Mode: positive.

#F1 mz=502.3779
133.0862 : 17, 239.1463 : 7 "C10H23O6+", 245.1452 : 8, 291.2311 : 10, 335.2562 : 13, 359.2036 : 46 "C18H31O7+",
407.3346 : 100 "C22H47O6+ (C5H5NO lost)", 408.3389 : 18, 424.3576 : 29, 425.3669 : 11, 485.3461 : 91 "C27H49O7+ (NH3 lost)", 486.3515 : 18,
487.3503 : 11, 499.3668 : 7
Likely formula C27H48O7 ([M+NH4]+, ion C27H52NO7+). A better scan would help confirm this. Confidence 0.79. Observed at 388 s.
Possible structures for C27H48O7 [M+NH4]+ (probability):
  CCCCCCC(C)(C)c1ccc(OCCOCCOCCOCCOCCOCCO)cc1: 11%
  CCCCCCCCCc1ccc(OCCOCCOCCOCCOCCOCCO)cc1: 3%
  none of these: 86%

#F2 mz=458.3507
121.0648 : 17 "C8H9O+", 133.0865 : 18, 165.0911 : 13 "C10H13O2+", 177.1100 : 20, 201.1089 : 15 "C10H17O4+", 227.1254 : 14 "C12H19O4+",
291.2327 : 13, 315.1795 : 100 "C16H27O6+", 316.1832 : 30, 363.3170 : 11, 397.2930 : 12 "C23H41O5+ (C2H7NO lost)", 441.3190 : 79 "C25H45O6+ (NH3 lost)",
442.3263 : 24, 458.3439 : 19 "C25H48NO6+ (precursor)"
Likely formula C25H44O6 ([M+NH4]+, ion C25H48NO6+). A better scan would help confirm this. Confidence 0.81. Observed at 388 s.
Possible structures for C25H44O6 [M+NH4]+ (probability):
  CCCCCCC(C)(C)c1ccc(OCCOCCOCCOCCOCCO)cc1: 34%
  CCCCCCCCCc1ccc(OCCOCCOCCOCCOCCO)cc1: 4%
  CCCCCC(C)(CC)c1ccc(OCCOCCOCCOCCOCCO)cc1: 3%
  none of these: 59%

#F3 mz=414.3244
121.0656 : 7 "C8H9O+", 133.0842 : 8, 163.0744 : 8 "C10H11O2+", 165.0937 : 6, 169.1586 : 6 "C11H21O+", 209.1161 : 10 "C12H17O3+",
271.1532 : 100 "C14H23O5+", 272.1544 : 13, 273.1623 : 5, 280.1318 : 5, 291.2310 : 13, 295.1967 : 5,
397.2910 : 21 "C23H41O5+ (NH3 lost)", 411.3027 : 6
Likely formula C23H40O5 ([M+NH4]+, ion C23H44NO5+). Confidence 0.89. Observed at 388 s.
Possible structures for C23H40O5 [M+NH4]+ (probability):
  CCCCCCC(C)(C)c1ccc(OCCOCCOCCOCCO)cc1: 49%
  nonoxynol 4, CCCCCCCCCc1ccc(OCCOCCOCCOCCO)cc1: 11%
  none of these: 40%

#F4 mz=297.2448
95.0861 : 23 "C7H11+", 107.0848 : 28 "C8H11+", 121.0998 : 75 "C9H13+", 123.1155 : 23 "C9H15+", 135.1157 : 59 "C10H15+", 149.1310 : 42 "C11H17+",
167.1410 : 63 "C11H19O+", 233.2258 : 100 "C17H29+ (CH2O2 + H2O lost)", 234.2265 : 30, 239.2321 : 30, 243.2093 : 38 "C18H27+ (3 H2O lost)", 251.2337 : 33 "C17H31O+ (CH2O2 lost)",
257.2479 : 46, 261.2185 : 49 "C18H29O+ (2 H2O lost)"
Ion formula probably C18H33O3+. Confidence 0.80. Observed at 389 s.

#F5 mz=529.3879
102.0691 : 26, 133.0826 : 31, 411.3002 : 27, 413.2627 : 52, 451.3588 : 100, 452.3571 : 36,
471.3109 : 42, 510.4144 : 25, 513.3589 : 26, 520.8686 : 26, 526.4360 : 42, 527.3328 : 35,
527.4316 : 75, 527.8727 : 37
Ion formula probably C33H53O5+. Observed at 391 s.

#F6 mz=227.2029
95.0868 : 16 "C7H11+", 107.0859 : 21 "C8H11+", 109.1006 : 21 "C8H13+", 111.1162 : 19 "C8H15+", 121.1005 : 45 "C9H13+", 123.1180 : 17 "C9H15+",
125.0949 : 18 "C8H13O+", 135.1154 : 72, 139.1106 : 23 "C9H15O+ (C5H12O lost)", 149.1319 : 41 "C11H17+ (C3H10O2 lost)", 153.1262 : 38 "C10H17O+ (C4H10O lost)", 191.1787 : 100 "C14H23+ (2 H2O lost)",
192.1840 : 21, 209.1893 : 51 "C14H25O+ (H2O lost)"
Tentatively delta-Tetradecalactone, CCCCCCCCCC1CCCC(=O)O1 or a related isomer (C14H26O2, [M+H]+). Confidence 0.51. Observed at 391 s.
Possible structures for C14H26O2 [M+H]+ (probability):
  delta-Tetradecalactone, CCCCCCCCCC1CCCC(=O)O1: 36%
  gamma-Tetradecalactone, CCCCCCCCCCC1CCC(=O)O1: 7%
  8-heptyloxocan-2-one, CCCCCCCC1CCCCCC(=O)O1: 4%
  none of these: 53%

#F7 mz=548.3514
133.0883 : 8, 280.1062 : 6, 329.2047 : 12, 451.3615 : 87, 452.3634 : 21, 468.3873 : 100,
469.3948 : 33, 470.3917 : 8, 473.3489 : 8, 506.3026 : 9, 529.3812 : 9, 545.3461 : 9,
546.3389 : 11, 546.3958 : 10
Ion formula probably C24H54NO10S+. A better scan would help confirm this. Observed at 392 s.

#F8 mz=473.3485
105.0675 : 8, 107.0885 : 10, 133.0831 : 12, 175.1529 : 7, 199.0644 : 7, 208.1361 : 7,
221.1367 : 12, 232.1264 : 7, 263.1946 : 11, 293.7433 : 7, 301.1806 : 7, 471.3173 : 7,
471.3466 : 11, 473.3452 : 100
Ion formula probably C26H49O7+. A better scan would help confirm this. Observed at 392 s.

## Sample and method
Source: Homo sapiens
Acquired on: maXis
Material: skin swab
Study: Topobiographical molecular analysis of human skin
